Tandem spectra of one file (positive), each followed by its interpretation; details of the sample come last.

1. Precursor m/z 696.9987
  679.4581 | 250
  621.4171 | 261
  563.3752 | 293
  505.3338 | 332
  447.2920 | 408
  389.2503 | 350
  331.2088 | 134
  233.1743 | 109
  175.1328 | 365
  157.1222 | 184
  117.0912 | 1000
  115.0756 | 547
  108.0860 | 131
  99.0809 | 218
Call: Low-mass fragments fit 99.0809 C6H11O+. No formula scored well. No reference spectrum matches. RT 69.9 min.

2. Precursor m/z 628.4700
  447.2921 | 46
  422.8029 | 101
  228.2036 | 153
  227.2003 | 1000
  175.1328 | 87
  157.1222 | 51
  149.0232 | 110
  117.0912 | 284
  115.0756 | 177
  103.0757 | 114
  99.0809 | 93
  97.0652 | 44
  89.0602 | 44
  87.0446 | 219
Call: Low-mass fragments fit 115.0756 C6H11O2+, 103.0757 C5H11O2+, 99.0809 C6H11O+, 87.0446 C4H7O2+. No formula scored well. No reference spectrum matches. RT 69.7 min.

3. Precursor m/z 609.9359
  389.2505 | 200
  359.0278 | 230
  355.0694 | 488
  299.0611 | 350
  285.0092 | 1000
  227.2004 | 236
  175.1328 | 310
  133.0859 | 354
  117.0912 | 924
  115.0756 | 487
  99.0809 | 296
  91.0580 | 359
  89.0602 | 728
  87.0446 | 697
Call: Low-mass fragments fit 115.0756 C6H11O2+, 99.0809 C6H11O+, 89.0602 C4H9O2+, 87.0446 C4H7O2+. No formula scored well. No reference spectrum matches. RT 69.8 min.

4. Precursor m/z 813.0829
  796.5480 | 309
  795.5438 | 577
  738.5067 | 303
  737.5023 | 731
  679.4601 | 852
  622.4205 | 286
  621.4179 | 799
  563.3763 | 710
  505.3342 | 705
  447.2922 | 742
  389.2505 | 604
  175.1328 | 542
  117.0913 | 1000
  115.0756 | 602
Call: Low-mass fragments fit 117.0913 C6H13O2+, 115.0756 C6H11O2+. No formula scored well. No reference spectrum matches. RT 70.2 min.

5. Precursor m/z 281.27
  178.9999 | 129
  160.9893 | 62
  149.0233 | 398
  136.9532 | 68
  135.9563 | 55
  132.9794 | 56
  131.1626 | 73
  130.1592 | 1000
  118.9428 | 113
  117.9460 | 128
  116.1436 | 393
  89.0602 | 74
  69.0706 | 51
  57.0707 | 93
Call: Low-mass fragments fit 130.1592 C8H20N+, 116.1436 C7H18N+, 69.0706 C5H9+, 57.0707 C4H9+. No formula scored well. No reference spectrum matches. RT 70.0 min.

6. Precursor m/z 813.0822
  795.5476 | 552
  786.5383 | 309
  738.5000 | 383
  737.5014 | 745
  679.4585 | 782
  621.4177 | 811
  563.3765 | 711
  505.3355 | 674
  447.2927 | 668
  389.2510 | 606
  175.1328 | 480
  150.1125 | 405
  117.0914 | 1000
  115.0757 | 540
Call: Low-mass fragments fit 150.1125 C6H16NO3+, 117.0914 C6H13O2+, 115.0757 C6H11O2+. No formula scored well. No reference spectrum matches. RT 69.7 min.

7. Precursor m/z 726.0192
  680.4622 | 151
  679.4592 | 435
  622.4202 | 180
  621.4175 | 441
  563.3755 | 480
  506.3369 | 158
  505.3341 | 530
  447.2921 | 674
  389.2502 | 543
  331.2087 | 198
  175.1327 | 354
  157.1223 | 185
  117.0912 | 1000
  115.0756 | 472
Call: Low-mass fragments fit 115.0756 C6H11O2+. No formula scored well. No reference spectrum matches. RT 70.1 min.

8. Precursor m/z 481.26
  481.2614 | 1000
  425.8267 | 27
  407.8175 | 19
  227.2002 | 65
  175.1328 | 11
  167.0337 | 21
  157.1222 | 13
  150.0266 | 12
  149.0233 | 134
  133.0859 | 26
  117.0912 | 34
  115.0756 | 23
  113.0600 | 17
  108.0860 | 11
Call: Low-mass fragments fit 115.0756 C6H11O2+, 113.0600 C6H9O2+. No formula scored well. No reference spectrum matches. RT 69.8 min.

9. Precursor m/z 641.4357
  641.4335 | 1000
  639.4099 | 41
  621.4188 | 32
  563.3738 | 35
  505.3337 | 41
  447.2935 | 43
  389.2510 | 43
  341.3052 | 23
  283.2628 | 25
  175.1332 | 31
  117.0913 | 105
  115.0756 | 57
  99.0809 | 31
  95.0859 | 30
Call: Low-mass fragments fit 117.0913 C6H13O2+, 99.0809 C6H11O+, 95.0859 C7H11+. No formula scored well. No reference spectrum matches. RT 70.0 min.

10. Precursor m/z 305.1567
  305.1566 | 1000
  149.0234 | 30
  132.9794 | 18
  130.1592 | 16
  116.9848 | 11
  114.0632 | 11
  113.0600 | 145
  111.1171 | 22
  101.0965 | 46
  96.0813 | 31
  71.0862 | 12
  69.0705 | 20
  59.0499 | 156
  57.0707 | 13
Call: Low-mass fragments fit 130.1592 C8H20N+, 113.0600 C6H9O2+, 111.1171 C8H15+, 101.0965 C6H13O+, 96.0813 C6H10N+, 71.0862 C5H11+, 69.0705 C5H9+, 59.0499 C3H7O+, 57.0707 C4H9+. No formula scored well. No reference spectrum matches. RT 70.0 min.

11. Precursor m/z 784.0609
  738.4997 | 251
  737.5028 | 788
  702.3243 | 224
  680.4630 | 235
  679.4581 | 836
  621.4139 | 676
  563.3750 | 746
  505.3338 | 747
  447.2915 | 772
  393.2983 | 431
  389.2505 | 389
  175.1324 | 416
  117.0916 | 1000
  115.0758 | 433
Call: Low-mass fragments fit 117.0916 C6H13O2+, 115.0758 C6H11O2+. No formula scored well. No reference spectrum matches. RT 70.1 min.

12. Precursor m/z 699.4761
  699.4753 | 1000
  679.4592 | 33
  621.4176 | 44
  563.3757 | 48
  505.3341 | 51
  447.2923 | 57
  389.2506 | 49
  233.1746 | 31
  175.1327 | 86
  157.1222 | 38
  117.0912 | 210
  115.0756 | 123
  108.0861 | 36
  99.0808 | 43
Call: Low-mass fragments fit 115.0756 C6H11O2+, 99.0808 C6H11O+. No formula scored well. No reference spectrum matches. RT 69.8 min.

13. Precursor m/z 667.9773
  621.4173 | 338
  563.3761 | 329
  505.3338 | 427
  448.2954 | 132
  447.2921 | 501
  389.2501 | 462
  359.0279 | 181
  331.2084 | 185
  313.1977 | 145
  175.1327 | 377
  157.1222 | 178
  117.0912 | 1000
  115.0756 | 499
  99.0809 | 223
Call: Low-mass fragments fit 115.0756 C6H11O2+, 99.0809 C6H11O+. No formula scored well. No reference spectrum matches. RT 69.9 min.

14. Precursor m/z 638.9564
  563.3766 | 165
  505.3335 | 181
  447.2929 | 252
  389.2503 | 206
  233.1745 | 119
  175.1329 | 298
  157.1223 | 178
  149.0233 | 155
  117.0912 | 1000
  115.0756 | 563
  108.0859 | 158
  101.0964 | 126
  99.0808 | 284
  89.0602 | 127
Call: Low-mass fragments fit 115.0756 C6H11O2+, 101.0964 C6H13O+, 99.0808 C6H11O+, 89.0602 C4H9O2+. No formula scored well. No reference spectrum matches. RT 69.9 min.

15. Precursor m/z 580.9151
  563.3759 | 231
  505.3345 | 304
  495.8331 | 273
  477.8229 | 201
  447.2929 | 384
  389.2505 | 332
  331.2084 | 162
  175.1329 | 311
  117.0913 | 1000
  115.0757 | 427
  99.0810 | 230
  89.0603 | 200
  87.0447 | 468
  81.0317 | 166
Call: Low-mass fragments fit 117.0913 C6H13O2+, 115.0757 C6H11O2+, 99.0810 C6H11O+, 89.0603 C4H9O2+, 87.0447 C4H7O2+. No formula scored well. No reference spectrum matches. RT 70.2 min.

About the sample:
Sample origin: Theonella swinhoei
Instrument: Q Exactive
Preparation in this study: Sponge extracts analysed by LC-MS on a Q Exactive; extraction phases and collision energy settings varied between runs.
Study: Theonella swinhoei (white chemotype)
